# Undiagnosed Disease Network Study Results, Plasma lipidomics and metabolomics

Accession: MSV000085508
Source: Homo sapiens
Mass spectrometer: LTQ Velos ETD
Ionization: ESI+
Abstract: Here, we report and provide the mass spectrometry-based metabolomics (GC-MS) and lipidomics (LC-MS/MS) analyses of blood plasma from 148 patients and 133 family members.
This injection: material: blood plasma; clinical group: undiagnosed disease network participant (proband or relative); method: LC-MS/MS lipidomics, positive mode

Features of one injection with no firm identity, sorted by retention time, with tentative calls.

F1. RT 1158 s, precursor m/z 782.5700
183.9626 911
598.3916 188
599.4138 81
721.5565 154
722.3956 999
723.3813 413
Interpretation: Ion formula probably C44H81NO8P+. This scan alone may not settle the call. Some main peaks are unassigned, so the spectrum may be mixed.

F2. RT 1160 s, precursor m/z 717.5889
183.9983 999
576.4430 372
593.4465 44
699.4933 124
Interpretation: Ion formula probably C40H82N2O6P+. This scan alone may not settle the call. Some main peaks are unassigned, so the spectrum may be mixed.

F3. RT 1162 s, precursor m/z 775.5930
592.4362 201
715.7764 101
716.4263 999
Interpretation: Ion formula probably C42H84N2O8P+. This scan alone may not settle the call. Some main peaks are unassigned, so the spectrum may be mixed.

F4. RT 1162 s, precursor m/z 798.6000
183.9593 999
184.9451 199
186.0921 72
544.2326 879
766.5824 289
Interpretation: Ion formula probably C45H85NO8P+. This scan alone may not settle the call. Some main peaks are unassigned, so the spectrum may be mixed.

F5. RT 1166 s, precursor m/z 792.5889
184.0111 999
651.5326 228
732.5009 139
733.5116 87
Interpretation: Ion formula probably C46H83NO7P+. This scan alone may not settle the call. Some main peaks are unassigned, so the spectrum may be mixed.

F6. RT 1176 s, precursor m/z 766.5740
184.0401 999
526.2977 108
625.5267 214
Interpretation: Ion formula probably C44H81NO7P+. (p = 0.53).
Peaks: 184.0401 C11H6NO2+

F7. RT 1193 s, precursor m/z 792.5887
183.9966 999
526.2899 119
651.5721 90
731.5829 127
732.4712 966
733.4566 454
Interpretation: Ion formula probably C46H83NO7P+. Some main peaks are unassigned, so the spectrum may be mixed.

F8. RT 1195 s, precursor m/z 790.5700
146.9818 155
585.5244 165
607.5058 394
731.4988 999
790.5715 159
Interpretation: Ion C44H82NNaO7P+, likely [M+Na]+ of C44H82NO7P; structure open. Likely class: Glycerophospholipids. (p = 0.77).
Peaks: 146.9818 C2H5NaO4P+; 585.5244 C39H69O3+; 731.4988 C41H73NaO7P+ loss of C3H9N; 790.5715 C44H82NNaO7P+ precursor

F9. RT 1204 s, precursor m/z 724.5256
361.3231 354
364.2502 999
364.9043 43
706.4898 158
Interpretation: Composition C41H75NO7P+; not identified further. This scan alone may not settle the call.

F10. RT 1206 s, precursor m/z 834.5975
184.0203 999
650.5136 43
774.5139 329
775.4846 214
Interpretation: Ion formula probably C48H85NO8P+. This scan alone may not settle the call.

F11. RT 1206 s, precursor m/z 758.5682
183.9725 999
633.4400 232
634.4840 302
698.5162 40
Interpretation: Ion formula probably C42H81NO8P+. This scan alone may not settle the call. Some main peaks are unassigned, so the spectrum may be mixed.

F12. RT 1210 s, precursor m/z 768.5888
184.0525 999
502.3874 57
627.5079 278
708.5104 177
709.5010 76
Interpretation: Ion formula probably C44H83NO7P+. (p = 0.72).
Peaks: 502.3874 C31H52NO4+; 708.5104 C41H73O7P+•

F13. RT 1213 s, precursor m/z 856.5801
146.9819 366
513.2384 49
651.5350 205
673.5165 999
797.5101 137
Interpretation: Tentatively the lipid PC 40:6 (C48H84NO8P, [M+Na]+). (p = 0.61).
Peaks: 146.9819 C2H5NaO4P+; 513.2384 C27H39NaO6P+; 651.5350 C43H71O4+; 797.5101 C45H75NaO8P+ loss of C3H9N

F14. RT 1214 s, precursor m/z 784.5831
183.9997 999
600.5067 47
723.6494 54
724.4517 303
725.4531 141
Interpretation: Likely the lipid PC 36:3 (C44H82NO8P, [M+H]+). (p = 0.73).
Peaks: 183.9997 C3H7NO6P+

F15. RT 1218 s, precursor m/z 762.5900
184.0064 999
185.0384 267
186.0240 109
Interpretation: Ion formula probably C42H83NO8P+. What was isolated is the M+2 isotope of that ion. (p = 0.57)

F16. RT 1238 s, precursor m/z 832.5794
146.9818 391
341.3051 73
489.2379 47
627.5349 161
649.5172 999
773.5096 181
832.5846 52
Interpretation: Tentatively the lipid PC 38:4 (C46H84NO8P, [M+Na]+). (p = 0.50).
Peaks: 146.9818 C2H5NaO4P+; 341.3051 C21H41O3+; 489.2379 C25H39NaO6P+; 627.5349 C41H71O4+; 773.5096 C43H75NaO8P+ loss of C3H9N; 832.5846 C46H84NNaO8P+ precursor
